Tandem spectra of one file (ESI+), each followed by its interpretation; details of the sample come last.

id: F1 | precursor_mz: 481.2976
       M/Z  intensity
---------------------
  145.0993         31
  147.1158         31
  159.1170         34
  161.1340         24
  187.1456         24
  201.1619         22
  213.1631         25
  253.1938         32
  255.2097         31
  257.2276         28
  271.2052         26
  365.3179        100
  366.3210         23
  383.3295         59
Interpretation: Likely formula C27H48O7S ([M+H-2H2O]+, ion C27H45O5S+). Class: Steroids and steroid derivatives. Confidence 0.82. tR 5.4 min.
Peak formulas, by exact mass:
- 383.3295 C27H43O+ (loss of H2O4S)
- 255.2097 C19H27+
- 253.1938 C19H25+
- 213.1631 C16H21+
- 201.1619 C15H21+
- 187.1456 C14H19+
- 161.1340 C9H21S+
- 159.1170 C12H15+
- 147.1158 C11H15+
- 145.0993 C11H13+

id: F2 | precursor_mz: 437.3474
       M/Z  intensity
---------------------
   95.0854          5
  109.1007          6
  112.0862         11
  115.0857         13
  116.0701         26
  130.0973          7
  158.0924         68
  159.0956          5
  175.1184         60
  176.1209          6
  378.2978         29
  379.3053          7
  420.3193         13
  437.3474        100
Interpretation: Likely the lipid FA 18:2 amide of arginine (C24H44N4O3, [M+H]+). Confidence 0.74. tR 5.4 min.
Peak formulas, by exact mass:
- 437.3474 precursor
- 420.3193 C24H42N3O3+ (loss of NH3)
- 379.3053 C21H39N4O2+ (loss of C3H6O)
- 378.2978 C23H40NO3+ (loss of CH5N3)
- 175.1184 C6H15N4O2+
- 158.0924 C6H12N3O2+
- 130.0973 C5H12N3O+
- 116.0701 C5H10NO2+
- 115.0857 C5H11N2O+
- 112.0862 C5H10N3+
- 109.1007 C8H13+
- 95.0854 C7H11+

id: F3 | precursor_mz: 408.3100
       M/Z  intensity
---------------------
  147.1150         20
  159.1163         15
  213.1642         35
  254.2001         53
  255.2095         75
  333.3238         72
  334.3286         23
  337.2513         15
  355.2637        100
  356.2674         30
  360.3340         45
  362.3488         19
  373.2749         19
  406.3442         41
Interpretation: Ion formula C24H42NO4+; adduct and structure open. A better scan would help confirm this. Some main peaks are unassigned, so the spectrum may be mixed. tR 5.4 min.

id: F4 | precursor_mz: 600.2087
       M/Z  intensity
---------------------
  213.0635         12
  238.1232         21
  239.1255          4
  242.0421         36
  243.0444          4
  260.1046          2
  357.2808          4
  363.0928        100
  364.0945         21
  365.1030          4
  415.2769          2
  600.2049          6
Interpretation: Likely formula C34H31N3O6 ([M+Na]+, ion C34H31N3NaO6+). This ion alone may not settle the call. Confidence 0.81. tR 5.5 min.
Peak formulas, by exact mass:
- 600.2049 precursor
- 238.1232 C16H16NO+

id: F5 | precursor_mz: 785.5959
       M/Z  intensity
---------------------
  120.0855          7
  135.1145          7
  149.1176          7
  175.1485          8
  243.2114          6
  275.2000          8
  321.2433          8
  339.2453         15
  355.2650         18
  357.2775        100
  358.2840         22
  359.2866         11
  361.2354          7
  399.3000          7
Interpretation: Best ion formula, uncertain: C48H81O8+. Confidence 0.80. tR 5.6 min.
Peak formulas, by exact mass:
- 399.3000 C30H39+
- 361.2354 C22H33O4+
- 357.2775 C24H37O2+
- 321.2433 C20H33O3+
- 275.2000 C18H27O2+
- 243.2114 C18H27+
- 175.1485 C13H19+
- 149.1176 C7H17O3+

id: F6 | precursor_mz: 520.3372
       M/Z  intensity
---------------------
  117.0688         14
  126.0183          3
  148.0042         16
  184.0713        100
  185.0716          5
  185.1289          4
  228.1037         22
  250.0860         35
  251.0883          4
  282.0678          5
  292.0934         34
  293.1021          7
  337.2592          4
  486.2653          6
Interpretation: Best ion formula, uncertain: C26H51NO7P+. Class: Glycerophospholipids. Confidence 0.52. tR 5.7 min.
Peak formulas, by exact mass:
- 292.0934 C11H19NO6P+
- 184.0713 C5H15NO4P+
- 117.0688 C9H9+

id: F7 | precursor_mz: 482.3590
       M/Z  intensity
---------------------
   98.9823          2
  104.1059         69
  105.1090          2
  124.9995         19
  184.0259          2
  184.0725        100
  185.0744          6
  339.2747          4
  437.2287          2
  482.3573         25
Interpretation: Likely the lipid LPC O-16:0 (C24H52NO6P, [M+H]+). Confidence 0.88. tR 6.0 min.
Peak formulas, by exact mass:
- 482.3573 precursor
- 184.0725 C5H15NO4P+
- 124.9995 C2H6O4P+
- 104.1059 C5H14NO+

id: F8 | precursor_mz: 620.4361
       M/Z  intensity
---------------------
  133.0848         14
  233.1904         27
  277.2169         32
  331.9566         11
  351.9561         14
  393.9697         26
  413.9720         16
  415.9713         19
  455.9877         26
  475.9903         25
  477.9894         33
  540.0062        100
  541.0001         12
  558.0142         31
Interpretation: Ion formula C32H62NO10+; adduct and structure open. A better scan would help confirm this. Some main peaks are unassigned, so the spectrum may be mixed. tR 6.2 min.

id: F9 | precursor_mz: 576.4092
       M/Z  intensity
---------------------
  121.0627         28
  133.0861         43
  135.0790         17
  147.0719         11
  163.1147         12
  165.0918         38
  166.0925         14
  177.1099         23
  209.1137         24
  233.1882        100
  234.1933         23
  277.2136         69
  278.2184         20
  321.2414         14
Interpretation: Tentatively Anapoe-X-114, CC(C)(C)CC(C)(C)c1ccc(OCCOCCOCCOCCOCCOCCOCCOCCO)cc1 (C30H54O9, [M+NH4]+). Confidence 0.56. tR 6.2 min.
Structure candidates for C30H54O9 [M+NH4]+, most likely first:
- Anapoe-X-114, CC(C)(C)CC(C)(C)c1ccc(OCCOCCOCCOCCOCCOCCOCCOCCO)cc1: 0.56
- not listed: 0.44
Peak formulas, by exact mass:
- 277.2136 C18H29O2+
- 233.1882 C16H25O+
- 177.1099 C8H17O4+
- 135.0790 C9H11O+
- 133.0861 C6H13O3+
- 121.0627 C8H9O+

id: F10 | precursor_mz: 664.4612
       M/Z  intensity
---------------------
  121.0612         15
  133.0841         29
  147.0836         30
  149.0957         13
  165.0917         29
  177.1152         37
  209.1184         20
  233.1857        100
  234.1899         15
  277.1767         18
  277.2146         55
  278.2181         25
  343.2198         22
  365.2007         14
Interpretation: Ion formula C34H66NO11+; adduct and structure open. A better scan would help confirm this. tR 6.2 min.

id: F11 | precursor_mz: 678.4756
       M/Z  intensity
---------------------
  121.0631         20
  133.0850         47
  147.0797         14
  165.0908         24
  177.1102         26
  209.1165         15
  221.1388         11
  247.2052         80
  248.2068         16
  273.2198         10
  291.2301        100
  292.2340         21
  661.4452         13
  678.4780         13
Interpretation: Tentatively CCCCCCCCCc1ccc(OCCOCCOCCOCCOCCOCCOCCOCCOCCOCCO)cc1 or a related isomer (C35H64O11, [M+NH4]+). Confidence 0.50. tR 6.4 min.
Structure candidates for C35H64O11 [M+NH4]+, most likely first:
- CCCCCCCCCc1ccc(OCCOCCOCCOCCOCCOCCOCCOCCOCCOCCO)cc1: 0.27
- CCCCCCC(C)(C)c1ccc(OCCOCCOCCOCCOCCOCCOCCOCCOCCOCCO)cc1: 0.16
- CC(C)CC(C)CC(C)c1ccc(OCCOCCOCCOCCOCCOCCOCCOCCOCCOCCO)cc1: 0.04
- not listed: 0.53
Peak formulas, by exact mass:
- 678.4780 precursor
- 661.4452 C35H65O11+ (loss of NH3)
- 291.2301 C19H31O2+
- 273.2198 C19H29O+
- 247.2052 C17H27O+
- 221.1388 C10H21O5+
- 209.1165 C12H17O3+
- 177.1102 C8H17O4+
- 165.0908 C10H13O2+
- 147.0797 C10H11O+
- 133.0850 C6H13O3+
- 121.0631 C8H9O+

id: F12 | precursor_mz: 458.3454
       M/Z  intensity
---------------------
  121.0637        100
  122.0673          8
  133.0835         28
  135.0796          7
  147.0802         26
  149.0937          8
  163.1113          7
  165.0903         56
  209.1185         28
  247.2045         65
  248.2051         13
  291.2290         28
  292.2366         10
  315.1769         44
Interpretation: Ion formula C25H48NO6+; adduct and structure open. A better scan would help confirm this. Confidence 0.95. tR 6.5 min.
Peak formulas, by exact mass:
- 315.1769 C16H27O6+ (loss of C9H21N)
- 247.2045 C17H27O+
- 165.0903 C10H13O2+
- 163.1113 C11H15O+
- 147.0802 C10H11O+
- 135.0796 C9H11O+
- 121.0637 C8H9O+

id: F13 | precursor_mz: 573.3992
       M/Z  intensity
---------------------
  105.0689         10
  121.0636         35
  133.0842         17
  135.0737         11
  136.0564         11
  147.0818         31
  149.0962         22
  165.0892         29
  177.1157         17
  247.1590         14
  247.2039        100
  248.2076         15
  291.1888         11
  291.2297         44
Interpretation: Best ion formula, uncertain: C31H57O9+. Confidence 0.56. tR 6.6 min.
Structure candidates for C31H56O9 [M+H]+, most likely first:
- CCCCCCCCCc1ccc(OCCOCCOCCOCCOCCOCCOCCOCCO)cc1: 0.40
- not listed: 0.60
Peak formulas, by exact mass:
- 291.2297 C19H31O2+
- 247.2039 C17H27O+
- 165.0892 C10H13O2+
- 149.0962 C10H13O+
- 121.0636 C8H9O+
- 105.0689 C8H9+

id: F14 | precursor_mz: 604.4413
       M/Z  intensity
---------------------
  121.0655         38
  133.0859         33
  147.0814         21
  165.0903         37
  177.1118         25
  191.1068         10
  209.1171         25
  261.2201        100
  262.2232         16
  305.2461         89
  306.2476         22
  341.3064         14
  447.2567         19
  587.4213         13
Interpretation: Likely formula C32H58O9 ([M+NH4]+, ion C32H62NO9+). Confidence 0.90. tR 6.6 min.
Structure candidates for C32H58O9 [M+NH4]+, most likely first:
- CCCCCCCCCCc1ccc(OCCOCCOCCOCCOCCOCCOCCOCCO)cc1 (in silico): 0.07
- CCCCCCCC(C)(C)c1ccc(OCCOCCOCCOCCOCCOCCOCCOCCO)cc1 (in silico): 0.04
- not listed: 0.89
Peak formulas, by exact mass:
- 447.2567 C22H39O9+ (loss of C10H23N)
- 341.3064 C21H41O3+
- 305.2461 C20H33O2+
- 261.2201 C18H29O+
- 209.1171 C12H17O3+
- 191.1068 C12H15O2+
- 165.0903 C10H13O2+
- 121.0655 C8H9O+

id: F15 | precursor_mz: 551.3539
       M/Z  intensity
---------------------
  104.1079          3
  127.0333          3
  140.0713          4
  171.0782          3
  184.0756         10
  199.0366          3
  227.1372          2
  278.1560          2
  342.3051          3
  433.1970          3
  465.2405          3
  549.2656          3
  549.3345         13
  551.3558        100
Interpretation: By mass alone: 140.0713 C7H10NO2+, 104.1079 C5H14NO+. tR 7.0 min.

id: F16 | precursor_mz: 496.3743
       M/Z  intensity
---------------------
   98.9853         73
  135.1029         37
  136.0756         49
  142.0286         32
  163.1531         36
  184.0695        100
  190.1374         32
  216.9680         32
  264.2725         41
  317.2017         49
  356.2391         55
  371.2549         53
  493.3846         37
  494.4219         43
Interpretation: Best ion formula, uncertain: C25H55NO6P+. tR 7.0 min.

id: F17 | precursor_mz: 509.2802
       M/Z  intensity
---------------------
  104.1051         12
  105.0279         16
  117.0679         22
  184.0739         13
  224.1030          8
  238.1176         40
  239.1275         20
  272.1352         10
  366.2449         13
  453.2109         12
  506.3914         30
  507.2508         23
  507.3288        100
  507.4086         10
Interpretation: Best ion formula, uncertain: C29H43NaO4P+. This ion alone may not settle the call. tR 7.0 min.

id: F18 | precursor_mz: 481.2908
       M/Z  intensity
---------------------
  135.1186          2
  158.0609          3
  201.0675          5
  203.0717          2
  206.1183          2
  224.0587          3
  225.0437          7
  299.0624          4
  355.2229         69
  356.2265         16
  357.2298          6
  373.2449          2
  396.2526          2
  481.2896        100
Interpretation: Likely formula C28H42O5 ([M+Na]+, ion C28H42NaO5+). Confidence 0.79. tR 7.1 min.
Structure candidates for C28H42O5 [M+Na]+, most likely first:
- Chaxine B, CC(C)C(C)C=CC(C)C1CCC2C(=CC(=O)OC3(C)CCC(O)CC3=O)C(=O)CCC21C: 0.41
- CC(C)C(C)C=CC(C)C1CCC2C(=CC(=O)OC3CCC(C)(O)C(=O)C3)C(=O)CCC21C: 0.04
- not listed: 0.55

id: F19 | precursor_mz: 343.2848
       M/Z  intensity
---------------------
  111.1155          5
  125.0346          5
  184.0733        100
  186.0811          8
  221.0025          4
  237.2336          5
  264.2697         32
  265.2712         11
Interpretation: Ranked ion formulas (unconfirmed): C21H35N4+, score 0.42. tR 7.4 min.

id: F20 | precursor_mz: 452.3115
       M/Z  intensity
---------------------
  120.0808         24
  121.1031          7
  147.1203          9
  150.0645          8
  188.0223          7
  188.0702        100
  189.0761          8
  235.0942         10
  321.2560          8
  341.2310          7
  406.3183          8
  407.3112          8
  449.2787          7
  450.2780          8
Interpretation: Ranked ion formulas (unconfirmed): C22H47NO6P+, score 0.18. By mass alone: 120.0808 C8H10N+. tR 7.6 min.

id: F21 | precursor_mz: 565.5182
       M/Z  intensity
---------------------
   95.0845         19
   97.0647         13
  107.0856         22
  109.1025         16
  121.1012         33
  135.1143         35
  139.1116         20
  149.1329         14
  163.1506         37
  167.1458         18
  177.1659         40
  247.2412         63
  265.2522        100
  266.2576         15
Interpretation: Ion formula C36H69O4+; adduct and structure open. Class: Fatty Acyls. A better scan would help confirm this. Confidence 0.94. tR 7.6 min.
Peak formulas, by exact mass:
- 265.2522 C18H33O+
- 247.2412 C18H31+
- 149.1329 C11H17+
- 139.1116 C9H15O+
- 121.1012 C9H13+
- 107.0856 C8H11+
- 97.0647 C6H9O+
- 95.0845 C7H11+

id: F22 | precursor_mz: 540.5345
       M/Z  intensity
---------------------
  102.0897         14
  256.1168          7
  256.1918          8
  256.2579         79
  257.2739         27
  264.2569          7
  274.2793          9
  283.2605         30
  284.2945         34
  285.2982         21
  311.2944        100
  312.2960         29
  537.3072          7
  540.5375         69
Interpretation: Best ion formula, uncertain: C34H70NO3+. A better scan would help confirm this. Confidence 0.76. tR 7.8 min.
Peak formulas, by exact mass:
- 540.5375 precursor
- 311.2944 C20H39O2+
- 284.2945 C18H38NO+
- 283.2605 C18H35O2+
- 102.0897 C5H12NO+

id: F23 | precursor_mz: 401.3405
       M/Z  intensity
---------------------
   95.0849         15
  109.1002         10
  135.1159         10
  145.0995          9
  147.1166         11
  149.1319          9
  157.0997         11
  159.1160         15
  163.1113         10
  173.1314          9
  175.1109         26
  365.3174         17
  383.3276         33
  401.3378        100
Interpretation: Ion formula C27H45O2+; adduct and structure open. Class: Steroids and steroid derivatives. A better scan would help confirm this. Confidence 0.97. tR 8.0 min.
Structure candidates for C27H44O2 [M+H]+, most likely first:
- alfacalcidol, C=C1C(=CC=C2CCCC3(C)C2CCC3C(C)CCCC(C)C)CC(O)CC1O: 0.32
- Calcidiol, C=C1CCC(O)CC1=CC=C1CCCC2(C)C1CCC2C(C)CCCC(C)(C)O: 0.07
- 7-Dehydrocholesterol 5,6-oxide, CC(C)CCCC(C)C1CCC2C3=CC4OC45CC(O)CCC5(C)C3CCC21C: 0.06
- not listed: 0.55
Peak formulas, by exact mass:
- 401.3378 precursor
- 383.3276 C27H43O+ (loss of H2O)
- 365.3174 C27H41+ (loss of 2 H2O)
- 175.1109 C12H15O+
- 173.1314 C13H17+
- 163.1113 C11H15O+
- 159.1160 C12H15+
- 157.0997 C12H13+
- 149.1319 C11H17+
- 147.1166 C11H15+
- 145.0995 C11H13+
- 135.1159 C10H15+
- 109.1002 C8H13+
- 95.0849 C7H11+

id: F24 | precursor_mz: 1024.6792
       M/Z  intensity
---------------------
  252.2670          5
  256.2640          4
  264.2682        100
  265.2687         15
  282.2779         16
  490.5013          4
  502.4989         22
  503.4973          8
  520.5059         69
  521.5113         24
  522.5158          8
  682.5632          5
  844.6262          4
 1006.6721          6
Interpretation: Likely formula C52H97NO18 ([M+H]+, ion C52H98NO18+). Class: Sphingolipids. Confidence 0.95. tR 8.1 min.
Structure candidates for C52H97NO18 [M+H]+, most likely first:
- CCCCCCCCCCCCCC=CC(O)C(COC1OC(CO)C(OC2OC(CO)C(OC3OC(CO)C(O)C(O)C3O)C(O)C2O)C(O)C1O)NC(=O)CCCCCCCCCCCCCCC: 0.29
- iGb3Cer d18:1/16:0, CCCCCCCCCCCCCC=CC(O)C(COC1OC(CO)C(OC2OC(CO)C(O)C(OC3OC(CO)C(O)C(O)C3O)C2O)C(O)C1O)NC(=O)CCCCCCCCCCCCCCC: 0.09
- CCCCCCCCCCCCCC=CC(O)C(COC1OC(COC2OC(COC3OC(CO)C(O)C(O)C3O)C(O)C(O)C2O)C(O)C(O)C1O)NC(=O)CCCCCCCCCCCCCCC: 0.05
- not listed: 0.57
Peak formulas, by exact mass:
- 1006.6721 C52H96NO17+ (loss of H2O)
- 682.5632 C40H76NO7+
- 502.4989 C34H64NO+
- 282.2779 C18H36NO+
- 264.2682 C18H34N+
- 252.2670 C17H34N+

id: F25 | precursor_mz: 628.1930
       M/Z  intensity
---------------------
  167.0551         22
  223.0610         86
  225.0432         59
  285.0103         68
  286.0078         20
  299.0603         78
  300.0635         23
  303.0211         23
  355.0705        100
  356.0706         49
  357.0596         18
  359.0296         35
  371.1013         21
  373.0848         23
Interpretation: Reads as siloxane background ion. Confidence 0.95. tR 8.1 min.

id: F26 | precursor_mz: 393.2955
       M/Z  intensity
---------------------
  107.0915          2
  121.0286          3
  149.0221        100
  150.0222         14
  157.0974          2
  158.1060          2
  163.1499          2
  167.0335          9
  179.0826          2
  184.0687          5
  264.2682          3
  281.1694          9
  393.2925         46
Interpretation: Likely formula C22H42O4 ([M+Na]+, ion C22H42NaO4+). tR 8.1 min.

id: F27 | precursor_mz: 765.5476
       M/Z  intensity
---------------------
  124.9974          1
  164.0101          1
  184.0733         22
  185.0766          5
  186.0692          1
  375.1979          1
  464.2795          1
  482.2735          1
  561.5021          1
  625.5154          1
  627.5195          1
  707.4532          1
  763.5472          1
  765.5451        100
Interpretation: Best ion formula, uncertain: C43H78N2O7P+. A better scan would help confirm this. Confidence 0.54. tR 8.3 min.

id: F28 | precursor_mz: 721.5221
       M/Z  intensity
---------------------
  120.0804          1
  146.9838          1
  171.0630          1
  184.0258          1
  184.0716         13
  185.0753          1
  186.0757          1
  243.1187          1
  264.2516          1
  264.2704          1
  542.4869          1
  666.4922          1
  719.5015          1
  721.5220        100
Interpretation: Best ion formula, uncertain: C41H74N2O6P+. A better scan would help confirm this. Confidence 0.52. tR 8.3 min.
Peak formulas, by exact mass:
- 721.5220 precursor
- 184.0716 C5H15NO4P+
- 146.9838 C4H4O4P+
- 120.0804 C8H10N+

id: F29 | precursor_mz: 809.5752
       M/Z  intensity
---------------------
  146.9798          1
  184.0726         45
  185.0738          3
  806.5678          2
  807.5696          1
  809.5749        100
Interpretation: Best ion formula, uncertain: C45H82N2O8P+. A better scan would help confirm this. Confidence 0.54. tR 8.4 min.
Peak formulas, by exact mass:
- 184.0726 C5H15NO4P+

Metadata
Source given for the study: animalia
Acquired on: maXis
Preparation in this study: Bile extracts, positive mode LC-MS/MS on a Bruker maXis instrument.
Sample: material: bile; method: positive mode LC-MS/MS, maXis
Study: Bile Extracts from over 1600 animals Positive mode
